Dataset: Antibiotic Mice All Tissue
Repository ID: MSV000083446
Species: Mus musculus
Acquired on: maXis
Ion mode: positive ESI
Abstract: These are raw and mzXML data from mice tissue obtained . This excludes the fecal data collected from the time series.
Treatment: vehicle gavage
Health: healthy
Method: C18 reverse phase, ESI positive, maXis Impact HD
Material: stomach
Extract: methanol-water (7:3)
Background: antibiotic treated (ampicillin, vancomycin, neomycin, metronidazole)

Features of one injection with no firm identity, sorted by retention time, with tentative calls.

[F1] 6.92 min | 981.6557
104.1054 31 C5H14NO+
184.0720 11
443.2505 9
480.3446 41
481.3503 11
482.3598 8
496.3372 17
497.3445 11
502.3270 100
503.3300 26
504.3331 9
505.3495 5
518.3165 5
520.3418 7
522.3511 59
523.3560 8
545.3447 4
981.6554 12 C48H100N2NaO12P2+ precursor
Best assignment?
A weak lead: LPC O-16:1, C24H50NO6P, [2M+Na]+. This ion alone may not settle the call. Confidence 0.69.

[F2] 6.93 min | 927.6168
292.2965 10
310.3101 11 C20H40NO+
446.3094 6
464.3099 100 C23H47NO6P+
465.3130 29
466.3349 5
What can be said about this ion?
A weak lead: LPE O-18:2, C23H46NO6P, [2M+H]+. This ion alone may not settle the call. Confidence 0.57.

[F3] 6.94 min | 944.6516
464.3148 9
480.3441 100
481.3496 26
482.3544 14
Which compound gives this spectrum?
Ion formula probably C46H96N3O12P2+. This ion alone may not settle the call. Confidence 0.73.
